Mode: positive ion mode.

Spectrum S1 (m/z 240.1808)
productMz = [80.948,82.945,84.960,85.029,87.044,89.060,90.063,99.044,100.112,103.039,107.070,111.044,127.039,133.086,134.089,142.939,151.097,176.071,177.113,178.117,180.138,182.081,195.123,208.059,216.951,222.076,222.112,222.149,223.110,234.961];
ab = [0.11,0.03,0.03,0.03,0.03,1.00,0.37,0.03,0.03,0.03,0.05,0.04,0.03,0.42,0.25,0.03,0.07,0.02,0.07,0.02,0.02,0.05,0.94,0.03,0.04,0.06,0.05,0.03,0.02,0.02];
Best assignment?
Mass differences fit C2H7N to 195.123. Peaks explained: 195.123 C8H19O5+, 177.113 C8H17O4+, 89.060 C4H9O2+. Likely 3,6,9,12-Tetraoxatetradecan-1-ol, CCOCCOCCOCCOCCO (C10H22O5, [M+NH4]+). Class: Organooxygen compounds. Confidence 0.73. Retention 44 s.
Chance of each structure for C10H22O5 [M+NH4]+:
3,6,9,12-Tetraoxatetradecan-1-ol, CCOCCOCCOCCOCCO 0.73
something else 0.27

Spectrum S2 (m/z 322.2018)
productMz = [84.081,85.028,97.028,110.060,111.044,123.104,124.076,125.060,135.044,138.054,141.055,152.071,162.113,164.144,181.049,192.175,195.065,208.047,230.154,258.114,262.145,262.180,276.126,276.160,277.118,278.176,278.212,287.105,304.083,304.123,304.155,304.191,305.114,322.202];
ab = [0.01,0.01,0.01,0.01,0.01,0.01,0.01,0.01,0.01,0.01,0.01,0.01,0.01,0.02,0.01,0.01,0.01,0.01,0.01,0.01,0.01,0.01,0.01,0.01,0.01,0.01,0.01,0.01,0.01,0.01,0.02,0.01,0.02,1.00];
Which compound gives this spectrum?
Mass differences fit H2O to 304.191, CO2 to 278.212, C2H6O to 276.160, C2H4O2 to 262.180. Tentative composition C18H28NO4+. This scan alone may not settle the call. Confidence 0.76. Retention 42 s.

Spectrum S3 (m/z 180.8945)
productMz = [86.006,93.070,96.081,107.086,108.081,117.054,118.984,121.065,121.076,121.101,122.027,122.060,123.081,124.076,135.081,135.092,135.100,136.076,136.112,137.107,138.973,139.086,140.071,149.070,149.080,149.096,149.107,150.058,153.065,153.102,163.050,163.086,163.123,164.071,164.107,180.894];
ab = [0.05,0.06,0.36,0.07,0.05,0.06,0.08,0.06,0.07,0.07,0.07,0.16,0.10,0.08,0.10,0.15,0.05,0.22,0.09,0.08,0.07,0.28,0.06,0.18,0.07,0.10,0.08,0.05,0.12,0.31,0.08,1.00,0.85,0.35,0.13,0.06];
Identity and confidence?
Not annotated. Retention 39 s.

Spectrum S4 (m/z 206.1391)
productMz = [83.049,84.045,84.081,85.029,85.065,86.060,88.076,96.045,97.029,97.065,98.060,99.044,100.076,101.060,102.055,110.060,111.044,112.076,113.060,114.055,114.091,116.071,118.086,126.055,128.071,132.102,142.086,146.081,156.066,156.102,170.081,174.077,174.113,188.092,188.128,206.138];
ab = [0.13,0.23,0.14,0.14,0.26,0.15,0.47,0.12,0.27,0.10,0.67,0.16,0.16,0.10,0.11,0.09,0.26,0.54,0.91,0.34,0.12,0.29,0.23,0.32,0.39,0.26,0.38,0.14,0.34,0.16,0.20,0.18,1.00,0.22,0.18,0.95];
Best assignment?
Mass differences fit H2O to 188.128, CH4O to 174.113. Main product ions: 174.113 C8H16NO3+, 128.071 C6H10NO2+, 113.060 C6H9O2+, 112.076 C6H10NO+, 98.060 C5H8NO+, 88.076 C4H10NO+. C9H20NO4+; most likely C9H19NO4 as [M+H]+. No structure assigned. Confidence 0.73. Retention 55 s.

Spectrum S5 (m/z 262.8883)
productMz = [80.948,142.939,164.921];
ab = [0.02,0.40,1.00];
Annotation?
Reads as inorganic or metal-containing ion. Confidence 0.80. Retention 47 s.

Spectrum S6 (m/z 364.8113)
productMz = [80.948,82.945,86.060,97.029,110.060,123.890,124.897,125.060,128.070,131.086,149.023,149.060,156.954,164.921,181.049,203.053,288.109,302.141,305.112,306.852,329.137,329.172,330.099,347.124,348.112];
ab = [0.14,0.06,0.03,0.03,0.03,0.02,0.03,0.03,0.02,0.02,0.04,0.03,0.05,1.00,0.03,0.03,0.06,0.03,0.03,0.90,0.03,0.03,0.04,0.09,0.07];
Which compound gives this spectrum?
Reads as inorganic or metal-containing ion. Confidence 0.80. Retention 46 s.

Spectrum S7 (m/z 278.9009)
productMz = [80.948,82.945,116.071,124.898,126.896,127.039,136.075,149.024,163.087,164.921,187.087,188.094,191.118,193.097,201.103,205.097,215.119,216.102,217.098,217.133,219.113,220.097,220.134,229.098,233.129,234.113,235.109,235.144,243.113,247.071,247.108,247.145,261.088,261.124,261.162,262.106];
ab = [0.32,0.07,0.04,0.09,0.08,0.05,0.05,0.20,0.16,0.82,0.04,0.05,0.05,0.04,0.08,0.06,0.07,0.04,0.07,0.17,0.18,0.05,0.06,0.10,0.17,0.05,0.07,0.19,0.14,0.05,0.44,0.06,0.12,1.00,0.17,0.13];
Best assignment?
Reads as inorganic or metal-containing ion. This scan alone may not settle the call. Confidence 0.78. Retention 39 s.

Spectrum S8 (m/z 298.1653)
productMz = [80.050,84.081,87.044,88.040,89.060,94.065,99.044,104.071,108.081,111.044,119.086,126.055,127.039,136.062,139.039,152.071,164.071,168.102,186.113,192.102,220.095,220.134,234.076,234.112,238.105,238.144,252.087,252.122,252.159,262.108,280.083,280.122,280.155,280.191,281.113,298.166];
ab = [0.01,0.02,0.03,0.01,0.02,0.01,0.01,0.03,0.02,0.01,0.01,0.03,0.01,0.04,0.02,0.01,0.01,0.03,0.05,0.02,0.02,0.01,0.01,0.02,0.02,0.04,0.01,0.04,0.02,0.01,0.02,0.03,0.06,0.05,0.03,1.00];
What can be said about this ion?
Mass differences fit H2O to 280.155, CH2O2 to 252.159, C2H6O to 252.122, C2H4O2 to 238.144. Fragment formulas: 280.155 C15H22NO4+, 186.113 C9H16NO3+. Tentative composition C15H24NO5+. Confidence 0.75. Retention 40 s.

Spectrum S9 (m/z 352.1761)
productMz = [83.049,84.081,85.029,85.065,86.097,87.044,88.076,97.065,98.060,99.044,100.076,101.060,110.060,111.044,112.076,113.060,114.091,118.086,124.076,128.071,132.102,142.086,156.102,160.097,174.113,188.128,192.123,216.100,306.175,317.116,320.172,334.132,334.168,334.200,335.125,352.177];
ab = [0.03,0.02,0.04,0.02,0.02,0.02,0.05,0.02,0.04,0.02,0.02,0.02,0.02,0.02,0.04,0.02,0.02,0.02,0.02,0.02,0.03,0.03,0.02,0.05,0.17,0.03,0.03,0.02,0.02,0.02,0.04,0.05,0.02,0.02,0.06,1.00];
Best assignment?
By mass alone: 174.113 C8H16NO3+, 160.097 C7H14NO3+, 88.076 C4H10NO+. Retention 40 s.

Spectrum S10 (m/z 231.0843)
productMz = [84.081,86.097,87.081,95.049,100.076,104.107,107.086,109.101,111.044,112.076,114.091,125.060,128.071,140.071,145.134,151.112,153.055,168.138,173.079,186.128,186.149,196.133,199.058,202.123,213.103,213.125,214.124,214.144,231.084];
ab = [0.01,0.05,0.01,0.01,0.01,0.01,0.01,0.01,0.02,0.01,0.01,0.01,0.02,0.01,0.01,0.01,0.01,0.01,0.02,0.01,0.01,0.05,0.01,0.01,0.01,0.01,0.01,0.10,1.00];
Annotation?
By mass alone: 128.071 C6H10NO2+, 111.044 C6H7O2+, 107.086 C8H11+. Retention 42 s.

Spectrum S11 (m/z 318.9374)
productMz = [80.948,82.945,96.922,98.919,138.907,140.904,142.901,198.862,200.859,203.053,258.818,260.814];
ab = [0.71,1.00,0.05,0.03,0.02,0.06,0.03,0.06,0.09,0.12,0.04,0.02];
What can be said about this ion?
Reads as inorganic or metal-containing ion. Confidence 0.80. Retention 38 s.

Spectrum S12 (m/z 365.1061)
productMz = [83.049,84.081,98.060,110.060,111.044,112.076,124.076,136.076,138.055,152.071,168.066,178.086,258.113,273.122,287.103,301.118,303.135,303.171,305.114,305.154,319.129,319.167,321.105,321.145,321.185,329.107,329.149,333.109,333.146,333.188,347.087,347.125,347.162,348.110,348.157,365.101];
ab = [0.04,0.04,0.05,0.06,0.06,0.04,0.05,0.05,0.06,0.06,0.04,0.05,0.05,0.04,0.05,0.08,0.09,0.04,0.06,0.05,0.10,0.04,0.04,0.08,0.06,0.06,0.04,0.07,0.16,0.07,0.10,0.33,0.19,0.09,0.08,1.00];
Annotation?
Reads as metal adduct ion. Confidence 0.51. Retention 40 s.

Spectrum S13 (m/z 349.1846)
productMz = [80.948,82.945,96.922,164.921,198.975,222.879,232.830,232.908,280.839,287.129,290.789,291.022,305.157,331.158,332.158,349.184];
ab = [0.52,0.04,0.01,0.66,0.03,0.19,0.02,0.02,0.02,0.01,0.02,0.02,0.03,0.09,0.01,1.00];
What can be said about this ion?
Tentative composition C14H30NaO8+. Another ion of the same compound would help confirm this. Much of the strong signal is not assigned to this ion. Retention 45 s.

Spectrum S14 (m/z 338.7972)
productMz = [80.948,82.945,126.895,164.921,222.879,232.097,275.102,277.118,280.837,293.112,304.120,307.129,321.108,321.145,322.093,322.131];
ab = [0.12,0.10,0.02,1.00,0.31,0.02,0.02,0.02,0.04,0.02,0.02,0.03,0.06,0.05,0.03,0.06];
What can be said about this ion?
Reads as inorganic or metal-containing ion. Confidence 0.80. Retention 46 s.

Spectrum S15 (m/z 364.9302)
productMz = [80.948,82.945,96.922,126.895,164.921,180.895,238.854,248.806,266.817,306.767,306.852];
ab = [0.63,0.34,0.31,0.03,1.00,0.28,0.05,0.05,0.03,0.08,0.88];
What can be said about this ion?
Reads as inorganic or metal-containing ion. Confidence 0.80. Retention 38 s.

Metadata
Source given for the study: Ocean Environmental Samples
Instrument: Q Exactive
Study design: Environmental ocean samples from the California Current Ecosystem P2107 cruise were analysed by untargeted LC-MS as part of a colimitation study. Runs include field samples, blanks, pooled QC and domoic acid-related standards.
Sample: method: Q Exactive
Study: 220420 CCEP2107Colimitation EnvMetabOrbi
